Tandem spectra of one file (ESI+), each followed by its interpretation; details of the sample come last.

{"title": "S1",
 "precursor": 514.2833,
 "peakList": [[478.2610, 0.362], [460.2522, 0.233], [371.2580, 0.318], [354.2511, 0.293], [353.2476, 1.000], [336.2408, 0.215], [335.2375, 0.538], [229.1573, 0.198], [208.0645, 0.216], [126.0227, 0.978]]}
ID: Tentatively 7-oxo-taurodeoxycholate, CC(CCC(=O)NCCS(=O)(=O)O)C1CCC2C3C(=O)CC4CC(O)CCC4(C)C3CC(O)C12C (C26H43NO7S, [M+H]+). Class: Steroids and steroid derivatives. Estimated probability 0.64. Observed at 3.8 min.
Structure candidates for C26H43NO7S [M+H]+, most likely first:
7-oxo-taurodeoxycholate, CC(CCC(=O)NCCS(=O)(=O)O)C1CCC2C3C(=O)CC4CC(O)CCC4(C)C3CC(O)C12C 0.64
other 0.36
Peaks:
126.0227 = C2H8NO3S+
208.0645 = C7H14NO4S+
335.2375 = C24H31O+
353.2476 = C24H33O2+
371.2580 = C24H35O3+
460.2522 = C26H38NO4S+ (loss of 3 H2O)

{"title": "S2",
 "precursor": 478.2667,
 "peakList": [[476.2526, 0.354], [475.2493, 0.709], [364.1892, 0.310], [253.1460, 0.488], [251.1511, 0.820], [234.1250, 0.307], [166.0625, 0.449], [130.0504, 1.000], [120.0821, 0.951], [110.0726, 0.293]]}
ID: Fragments with one fitting formula: 130.0504 C5H8NO3+, 120.0821 C8H10N+. Commonly read as 120.0821 (phenylalanine immonium), though other structures fit. No formula scored well. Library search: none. Observed at 3.9 min.

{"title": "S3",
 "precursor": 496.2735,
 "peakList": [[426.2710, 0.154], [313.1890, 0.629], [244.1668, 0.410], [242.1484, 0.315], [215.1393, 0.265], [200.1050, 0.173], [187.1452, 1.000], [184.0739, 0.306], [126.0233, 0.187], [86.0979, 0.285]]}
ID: No formula scored well. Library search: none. Observed at 3.9 min.

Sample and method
Organism or sample type: Mus musculus
MS platform: maXis
Health: unhealthy (Salmonella infected)
Sex: female
Treatment: Salmonella infection
Material: feces
Time: day 15
Extract: 50% methanol
Method: C18 reverse phase, positive ESI, Bruker maXis Impact
Data set: SEED - Mouse Fecal Samples
